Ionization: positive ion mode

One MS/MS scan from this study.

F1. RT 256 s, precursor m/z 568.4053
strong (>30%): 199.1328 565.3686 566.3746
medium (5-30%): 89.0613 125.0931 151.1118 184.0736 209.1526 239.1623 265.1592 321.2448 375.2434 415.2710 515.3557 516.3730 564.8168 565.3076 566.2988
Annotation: Fragments with one fitting formula: 151.1118 C10H15O+. No confident formula. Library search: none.
